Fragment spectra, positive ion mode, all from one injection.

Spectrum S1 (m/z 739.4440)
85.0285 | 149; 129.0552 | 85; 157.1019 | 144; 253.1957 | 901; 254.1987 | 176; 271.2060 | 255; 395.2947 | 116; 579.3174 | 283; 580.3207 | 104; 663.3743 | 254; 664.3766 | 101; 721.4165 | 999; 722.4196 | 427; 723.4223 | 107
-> By mass alone: 157.1019 C12H13+, 129.0552 C6H9O3+, 85.0285 C4H5O2+. RT = 4.2 min

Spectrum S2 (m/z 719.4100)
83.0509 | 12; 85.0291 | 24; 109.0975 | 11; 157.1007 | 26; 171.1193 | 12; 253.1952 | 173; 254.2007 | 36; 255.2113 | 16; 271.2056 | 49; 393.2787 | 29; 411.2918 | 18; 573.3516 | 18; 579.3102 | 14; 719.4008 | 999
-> Mass differences fit C6H10O4 to 573.3516. By mass alone: 85.0291 C4H5O2+. RT = 4.2 min

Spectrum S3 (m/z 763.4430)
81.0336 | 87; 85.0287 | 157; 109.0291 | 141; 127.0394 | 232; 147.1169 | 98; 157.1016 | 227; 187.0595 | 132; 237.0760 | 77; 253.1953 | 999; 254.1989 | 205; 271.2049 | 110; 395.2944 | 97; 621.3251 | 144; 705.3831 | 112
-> By mass alone: 157.1016 C12H13+, 147.1169 C11H15+, 127.0394 C6H7O3+, 109.0291 C6H5O2+, 85.0287 C4H5O2+, 81.0336 C5H5O+. RT = 4.1 min

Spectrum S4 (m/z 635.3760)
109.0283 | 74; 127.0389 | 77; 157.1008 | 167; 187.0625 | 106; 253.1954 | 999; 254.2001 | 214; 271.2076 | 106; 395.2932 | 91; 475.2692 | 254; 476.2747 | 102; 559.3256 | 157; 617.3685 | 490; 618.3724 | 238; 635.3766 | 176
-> By mass alone: 157.1008 C12H13+. Formula candidates: C33H56NaO10+ 0.42. RT = 4.2 min

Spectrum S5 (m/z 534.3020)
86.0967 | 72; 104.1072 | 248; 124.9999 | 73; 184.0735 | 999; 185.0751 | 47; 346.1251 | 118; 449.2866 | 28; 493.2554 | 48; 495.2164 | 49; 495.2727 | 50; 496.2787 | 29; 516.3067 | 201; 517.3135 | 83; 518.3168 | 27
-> By mass alone: 104.1072 C5H14NO+, 86.0967 C5H12N+. RT = 4.4 min

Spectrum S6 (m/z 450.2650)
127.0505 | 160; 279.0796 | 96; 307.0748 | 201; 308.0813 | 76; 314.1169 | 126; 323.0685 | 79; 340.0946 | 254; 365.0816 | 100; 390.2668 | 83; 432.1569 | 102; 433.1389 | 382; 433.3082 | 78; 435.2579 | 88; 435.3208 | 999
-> By mass alone: 127.0505 C5H7N2O2+. RT = 4.4 min

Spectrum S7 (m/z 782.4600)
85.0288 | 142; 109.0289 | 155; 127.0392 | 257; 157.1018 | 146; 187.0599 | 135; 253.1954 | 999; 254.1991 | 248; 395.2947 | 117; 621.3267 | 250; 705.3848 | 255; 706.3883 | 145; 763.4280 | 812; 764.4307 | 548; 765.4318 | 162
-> By mass alone: 157.1018 C12H13+, 127.0392 C6H7O3+, 109.0289 C6H5O2+, 85.0288 C4H5O2+. RT = 4.2 min

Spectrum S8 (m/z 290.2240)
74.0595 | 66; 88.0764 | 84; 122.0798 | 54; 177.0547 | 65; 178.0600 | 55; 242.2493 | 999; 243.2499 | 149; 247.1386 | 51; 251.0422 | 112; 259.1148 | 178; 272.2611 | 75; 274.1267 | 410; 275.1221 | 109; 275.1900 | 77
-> By mass alone: 88.0764 C4H10NO+, 74.0595 C3H8NO+. RT = 4.3 min

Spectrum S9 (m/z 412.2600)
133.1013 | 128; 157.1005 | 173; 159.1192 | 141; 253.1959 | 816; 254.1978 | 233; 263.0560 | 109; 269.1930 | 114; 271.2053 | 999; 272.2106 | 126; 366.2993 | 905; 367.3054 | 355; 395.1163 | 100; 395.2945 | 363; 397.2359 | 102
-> Best ion formula, uncertain: C24H34N3O3+. RT = 4.4 min

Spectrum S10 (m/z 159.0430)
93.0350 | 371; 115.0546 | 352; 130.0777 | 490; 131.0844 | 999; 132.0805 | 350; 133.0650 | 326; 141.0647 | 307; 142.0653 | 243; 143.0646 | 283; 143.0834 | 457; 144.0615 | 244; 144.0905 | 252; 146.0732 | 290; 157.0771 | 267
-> By mass alone: 115.0546 C9H7+. RT = 4.1 min

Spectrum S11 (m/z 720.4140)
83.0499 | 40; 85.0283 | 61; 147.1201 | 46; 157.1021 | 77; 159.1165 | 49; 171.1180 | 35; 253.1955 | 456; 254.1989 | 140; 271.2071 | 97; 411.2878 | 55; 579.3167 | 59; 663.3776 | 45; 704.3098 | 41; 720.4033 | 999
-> By mass alone: 171.1180 C13H15+, 159.1165 C12H15+, 157.1021 C12H13+, 85.0283 C4H5O2+, 83.0499 C5H7O+. RT = 4.3 min

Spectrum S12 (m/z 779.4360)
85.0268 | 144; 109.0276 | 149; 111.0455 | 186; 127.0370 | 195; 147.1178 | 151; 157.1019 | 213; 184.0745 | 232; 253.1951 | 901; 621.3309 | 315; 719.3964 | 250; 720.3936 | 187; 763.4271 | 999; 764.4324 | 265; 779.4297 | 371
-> By mass alone: 157.1019 C12H13+, 147.1178 C11H15+. RT = 4.4 min

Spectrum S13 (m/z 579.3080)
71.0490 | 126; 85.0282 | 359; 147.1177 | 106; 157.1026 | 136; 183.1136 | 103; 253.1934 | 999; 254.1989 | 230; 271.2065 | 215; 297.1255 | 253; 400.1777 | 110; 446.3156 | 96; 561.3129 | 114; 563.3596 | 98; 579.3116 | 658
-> By mass alone: 147.1177 C11H15+, 85.0282 C4H5O2+. RT = 4.2 min

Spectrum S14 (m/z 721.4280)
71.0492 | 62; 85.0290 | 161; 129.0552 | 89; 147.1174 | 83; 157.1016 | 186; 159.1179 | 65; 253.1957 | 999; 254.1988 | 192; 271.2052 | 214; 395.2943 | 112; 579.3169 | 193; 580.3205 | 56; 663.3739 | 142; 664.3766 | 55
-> By mass alone: 159.1179 C12H15+, 157.1016 C12H13+, 147.1174 C11H15+, 129.0552 C6H9O3+, 85.0290 C4H5O2+, 71.0492 C4H7O+. Formula candidates: C38H61N2O11+ 0.12. RT = 4.2 min

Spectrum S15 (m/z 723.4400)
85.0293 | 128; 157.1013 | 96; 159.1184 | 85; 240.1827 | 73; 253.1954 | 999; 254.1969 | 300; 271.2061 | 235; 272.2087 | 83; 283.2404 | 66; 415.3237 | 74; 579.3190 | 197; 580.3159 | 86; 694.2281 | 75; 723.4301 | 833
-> By mass alone: 157.1013 C12H13+, 85.0293 C4H5O2+. RT = 4.3 min

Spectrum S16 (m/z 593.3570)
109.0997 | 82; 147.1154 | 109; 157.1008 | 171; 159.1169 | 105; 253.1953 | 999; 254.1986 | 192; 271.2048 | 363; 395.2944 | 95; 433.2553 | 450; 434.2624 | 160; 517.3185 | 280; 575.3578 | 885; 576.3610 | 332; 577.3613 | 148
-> By mass alone: 159.1169 C12H15+, 157.1008 C12H13+. RT = 4.4 min

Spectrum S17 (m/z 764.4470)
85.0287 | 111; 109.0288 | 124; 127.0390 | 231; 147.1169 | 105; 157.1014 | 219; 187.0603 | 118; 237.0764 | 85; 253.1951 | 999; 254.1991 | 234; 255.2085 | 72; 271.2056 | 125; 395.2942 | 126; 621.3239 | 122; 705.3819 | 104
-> By mass alone: 157.1014 C12H13+, 147.1169 C11H15+, 109.0288 C6H5O2+, 85.0287 C4H5O2+. RT = 4.2 min

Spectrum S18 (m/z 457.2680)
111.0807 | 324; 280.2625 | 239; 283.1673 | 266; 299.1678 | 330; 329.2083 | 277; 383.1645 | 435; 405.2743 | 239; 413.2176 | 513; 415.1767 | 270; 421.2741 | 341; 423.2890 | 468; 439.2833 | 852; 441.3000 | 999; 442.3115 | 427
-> By mass alone: 111.0807 C7H11O+. RT = 4.4 min

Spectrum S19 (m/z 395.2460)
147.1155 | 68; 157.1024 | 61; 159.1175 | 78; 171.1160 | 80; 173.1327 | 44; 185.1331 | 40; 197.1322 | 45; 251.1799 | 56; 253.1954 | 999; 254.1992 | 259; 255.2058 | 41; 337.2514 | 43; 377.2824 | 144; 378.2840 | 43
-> By mass alone: 159.1175 C12H15+. Formula candidates: C23H31N4O2+ 0.10. RT = 4.2 min

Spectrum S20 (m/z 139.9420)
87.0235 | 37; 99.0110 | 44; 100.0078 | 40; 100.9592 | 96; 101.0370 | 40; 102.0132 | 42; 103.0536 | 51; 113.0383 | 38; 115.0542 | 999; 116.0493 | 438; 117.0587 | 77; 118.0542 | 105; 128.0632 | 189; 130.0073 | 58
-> Unassigned. RT = 4.1 min

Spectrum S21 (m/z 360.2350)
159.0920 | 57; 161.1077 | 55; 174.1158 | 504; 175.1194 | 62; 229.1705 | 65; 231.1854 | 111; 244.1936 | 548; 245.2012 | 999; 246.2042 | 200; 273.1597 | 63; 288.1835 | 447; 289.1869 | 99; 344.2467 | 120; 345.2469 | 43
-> By mass alone: 159.0920 C10H11N2+. RT = 4.4 min

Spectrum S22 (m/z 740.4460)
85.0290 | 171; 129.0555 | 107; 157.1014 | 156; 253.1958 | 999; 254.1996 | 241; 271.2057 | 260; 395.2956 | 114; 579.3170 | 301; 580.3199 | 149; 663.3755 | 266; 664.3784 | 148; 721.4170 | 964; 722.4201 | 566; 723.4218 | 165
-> By mass alone: 157.1014 C12H13+, 129.0555 C6H9O3+, 85.0290 C4H5O2+. RT = 4.2 min

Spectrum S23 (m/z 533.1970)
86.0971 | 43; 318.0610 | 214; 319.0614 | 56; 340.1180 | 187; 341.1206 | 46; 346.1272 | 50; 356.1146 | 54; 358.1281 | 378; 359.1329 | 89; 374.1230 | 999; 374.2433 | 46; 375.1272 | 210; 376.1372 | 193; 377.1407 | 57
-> Formula candidates: C26H33N2O8S+ 0.09. RT = 4.1 min

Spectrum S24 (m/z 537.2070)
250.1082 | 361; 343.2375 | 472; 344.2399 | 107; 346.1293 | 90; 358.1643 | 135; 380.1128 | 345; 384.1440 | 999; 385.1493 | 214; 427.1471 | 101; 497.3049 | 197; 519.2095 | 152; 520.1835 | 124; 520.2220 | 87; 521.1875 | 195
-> Formula candidates: C29H33N2O6S+ 0.18. RT = 4.1 min

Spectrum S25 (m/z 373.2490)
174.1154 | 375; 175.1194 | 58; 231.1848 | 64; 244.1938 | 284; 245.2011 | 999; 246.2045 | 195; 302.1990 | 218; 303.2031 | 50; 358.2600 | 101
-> Formula candidates: C22H33N2O3+ 0.47. RT = 4.2 min

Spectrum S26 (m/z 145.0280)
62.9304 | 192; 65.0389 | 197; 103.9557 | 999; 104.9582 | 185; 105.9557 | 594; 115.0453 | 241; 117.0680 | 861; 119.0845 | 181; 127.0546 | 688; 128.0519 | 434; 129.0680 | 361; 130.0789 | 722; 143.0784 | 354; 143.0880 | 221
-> By mass alone: 65.0389 C5H5+. RT = 4.3 min

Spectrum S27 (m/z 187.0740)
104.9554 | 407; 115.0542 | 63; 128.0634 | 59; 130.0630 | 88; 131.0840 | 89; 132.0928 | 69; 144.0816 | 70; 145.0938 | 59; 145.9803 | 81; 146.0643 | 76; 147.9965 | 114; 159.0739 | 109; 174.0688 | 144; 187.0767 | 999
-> By mass alone: 115.0542 C9H7+. RT = 4.3 min

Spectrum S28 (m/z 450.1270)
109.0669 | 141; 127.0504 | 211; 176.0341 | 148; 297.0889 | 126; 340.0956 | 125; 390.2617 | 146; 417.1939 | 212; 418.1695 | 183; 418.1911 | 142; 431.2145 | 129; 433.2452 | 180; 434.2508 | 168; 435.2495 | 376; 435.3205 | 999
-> By mass alone: 127.0504 C5H7N2O2+. RT = 4.4 min

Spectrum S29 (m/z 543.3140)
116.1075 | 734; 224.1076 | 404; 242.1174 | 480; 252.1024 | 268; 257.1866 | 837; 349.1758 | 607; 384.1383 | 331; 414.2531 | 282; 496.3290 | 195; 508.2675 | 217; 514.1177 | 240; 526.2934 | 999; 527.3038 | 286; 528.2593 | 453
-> By mass alone: 116.1075 C6H14NO+. RT = 4.1 min

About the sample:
Source: Lecanicillium psalliotae
MS platform: Xevo TQ MS
Strain: H35
Medium: oats
Title: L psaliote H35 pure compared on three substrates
Tags: Hyperparasite fungi
Accession: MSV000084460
